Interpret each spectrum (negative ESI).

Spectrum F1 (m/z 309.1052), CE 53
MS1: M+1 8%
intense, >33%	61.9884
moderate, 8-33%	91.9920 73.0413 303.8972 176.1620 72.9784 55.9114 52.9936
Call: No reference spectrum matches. Ranked ion formulas (unconfirmed): C9H17N4O8- 0.19. tR 795 s.

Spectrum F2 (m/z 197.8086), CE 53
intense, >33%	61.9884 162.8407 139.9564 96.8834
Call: Likely inorganic or metal-containing ion. tR 1943 s.

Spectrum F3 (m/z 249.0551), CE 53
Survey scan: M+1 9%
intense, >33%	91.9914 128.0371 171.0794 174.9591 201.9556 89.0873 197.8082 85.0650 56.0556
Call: [M-H]- of C8H14N2O5S; best candidate, uncertain: gamma-Glutamylcysteine, NC(CCC(=O)NC(CS)C(=O)O)C(=O)O. tR 695 s.

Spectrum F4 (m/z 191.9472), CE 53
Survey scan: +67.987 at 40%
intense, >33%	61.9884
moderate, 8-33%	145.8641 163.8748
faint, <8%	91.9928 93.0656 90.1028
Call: Likely inorganic or metal-containing ion. tR 1241 s.

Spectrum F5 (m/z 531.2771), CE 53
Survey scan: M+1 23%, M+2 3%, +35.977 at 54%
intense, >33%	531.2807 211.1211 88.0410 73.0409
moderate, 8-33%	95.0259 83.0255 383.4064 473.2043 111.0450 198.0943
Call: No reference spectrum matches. No formula scored well. Small ions: 111.0450 C6H7O2-, 83.0255 C3H3N2O-, 73.0409 C2H5N2O-. tR 600 s.

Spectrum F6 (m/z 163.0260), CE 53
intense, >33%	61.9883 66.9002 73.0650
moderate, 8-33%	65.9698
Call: Tentative composition C6H3N4O2-. Much of the strong signal is not assigned to this ion. The spectrum may be mixed. tR 1094 s.

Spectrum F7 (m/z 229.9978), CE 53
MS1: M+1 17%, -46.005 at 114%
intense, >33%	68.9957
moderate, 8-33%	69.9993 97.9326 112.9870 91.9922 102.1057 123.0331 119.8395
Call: Tentative composition C4H3F6O4-. What was isolated is the M+1 isotope of that ion. tR 632 s.

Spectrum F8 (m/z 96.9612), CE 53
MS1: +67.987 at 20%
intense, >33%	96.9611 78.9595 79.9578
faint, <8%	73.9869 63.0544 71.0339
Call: Likely inorganic or metal-containing ion. tR 1010 s.

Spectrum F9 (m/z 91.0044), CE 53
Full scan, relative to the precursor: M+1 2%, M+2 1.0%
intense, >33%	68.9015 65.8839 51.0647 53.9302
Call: Likely inorganic or metal-containing ion. tR 1936 s.

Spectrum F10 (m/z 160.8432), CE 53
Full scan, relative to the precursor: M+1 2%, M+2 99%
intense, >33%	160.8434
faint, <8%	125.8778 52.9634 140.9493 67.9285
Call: Likely inorganic or metal-containing ion. tR 1335 s.

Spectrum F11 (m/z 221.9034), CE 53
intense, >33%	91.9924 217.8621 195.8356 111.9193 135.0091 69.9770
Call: Likely inorganic or metal-containing ion. tR 1917 s.

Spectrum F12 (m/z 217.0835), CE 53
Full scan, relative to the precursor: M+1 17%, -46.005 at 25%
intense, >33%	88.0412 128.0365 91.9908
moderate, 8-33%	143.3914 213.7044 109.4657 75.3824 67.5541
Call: Tentative composition C8H13N2O5-. tR 695 s.

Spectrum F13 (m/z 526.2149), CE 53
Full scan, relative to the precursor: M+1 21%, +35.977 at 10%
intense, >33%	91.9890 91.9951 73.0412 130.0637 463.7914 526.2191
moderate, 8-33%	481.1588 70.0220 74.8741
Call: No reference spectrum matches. No formula scored well. Losses from the precursor: C2H7N to 481.1588. Small ions: 73.0412 C2H5N2O-. tR 750 s.

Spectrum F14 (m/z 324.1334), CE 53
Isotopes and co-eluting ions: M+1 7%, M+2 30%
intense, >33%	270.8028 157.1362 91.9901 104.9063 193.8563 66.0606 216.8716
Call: Tentative composition C12H23ClN3O5-. Another ion of the same compound would help confirm this. Much of the strong signal is not assigned to this ion. tR 593 s.

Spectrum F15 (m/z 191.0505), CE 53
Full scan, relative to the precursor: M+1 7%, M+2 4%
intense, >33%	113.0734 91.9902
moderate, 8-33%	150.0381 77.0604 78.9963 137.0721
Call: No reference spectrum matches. No formula scored well. Small ions: 77.0604 C3H9O2-. tR 672 s.

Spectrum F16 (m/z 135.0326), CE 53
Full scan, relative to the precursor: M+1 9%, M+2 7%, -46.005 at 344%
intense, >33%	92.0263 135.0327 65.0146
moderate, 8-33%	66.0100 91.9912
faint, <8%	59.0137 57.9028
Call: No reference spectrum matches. No formula scored well. Losses from the precursor: HNCO to 92.0263. tR 1682 s.

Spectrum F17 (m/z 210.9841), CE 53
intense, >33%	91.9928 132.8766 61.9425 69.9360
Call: Likely inorganic or metal-containing ion. tR 1940 s.

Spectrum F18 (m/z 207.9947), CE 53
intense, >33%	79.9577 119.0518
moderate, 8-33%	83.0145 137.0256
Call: Likely multiply charged ion. Another ion of the same compound would help confirm this. tR 628 s.

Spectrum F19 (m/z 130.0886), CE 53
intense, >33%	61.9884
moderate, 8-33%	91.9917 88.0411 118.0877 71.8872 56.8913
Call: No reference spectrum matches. No formula scored well. The spectrum may be mixed. tR 926 s.

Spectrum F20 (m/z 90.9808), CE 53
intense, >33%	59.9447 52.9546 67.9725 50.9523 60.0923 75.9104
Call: Likely inorganic or metal-containing ion. The spectrum may be mixed. tR 997 s.

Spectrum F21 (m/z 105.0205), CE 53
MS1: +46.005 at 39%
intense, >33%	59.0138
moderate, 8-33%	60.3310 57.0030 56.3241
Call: Tentative composition C3H5O4-. tR 1428 s.
Peaks: m/z 59.0138 C2H3O2-

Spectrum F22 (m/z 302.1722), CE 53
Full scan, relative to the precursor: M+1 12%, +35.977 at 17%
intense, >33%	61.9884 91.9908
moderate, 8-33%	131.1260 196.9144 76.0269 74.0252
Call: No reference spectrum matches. Ranked ion formulas (unconfirmed): C13H24N3O5- 0.70. Small ions: 74.0252 C2H4NO2-. Commonly read as 74.0252 (glycinate), though other structures fit. tR 597 s.

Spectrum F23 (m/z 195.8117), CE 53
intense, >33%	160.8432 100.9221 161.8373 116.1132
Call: Likely inorganic or metal-containing ion. tR 1110 s.

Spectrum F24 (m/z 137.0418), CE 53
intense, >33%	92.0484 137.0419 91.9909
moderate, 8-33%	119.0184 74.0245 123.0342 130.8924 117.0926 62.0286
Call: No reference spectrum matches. No formula scored well. tR 723 s.

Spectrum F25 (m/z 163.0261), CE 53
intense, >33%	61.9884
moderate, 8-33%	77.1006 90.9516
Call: Tentative composition C6H3N4O2-. The spectrum may be mixed. tR 1165 s.

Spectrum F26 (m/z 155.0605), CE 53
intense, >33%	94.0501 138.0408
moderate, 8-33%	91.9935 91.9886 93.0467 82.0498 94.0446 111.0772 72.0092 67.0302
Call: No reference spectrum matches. No formula scored well. Small ions: 67.0302 C3H3N2-. The spectrum may be mixed. tR 968 s.

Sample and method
Source: Mus musculus
Mass spectrometer: Thermo Q Exactive Orbitrap
Preparation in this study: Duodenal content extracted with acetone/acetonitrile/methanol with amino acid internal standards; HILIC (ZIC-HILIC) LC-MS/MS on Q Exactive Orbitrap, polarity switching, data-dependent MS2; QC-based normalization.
Material: duodenum intestinal content
Treatment: intracerebroventricular leptin
Time: 4 h after injection
Dose: 3 µg per mouse
Sample: treatment group: Leptin
Project: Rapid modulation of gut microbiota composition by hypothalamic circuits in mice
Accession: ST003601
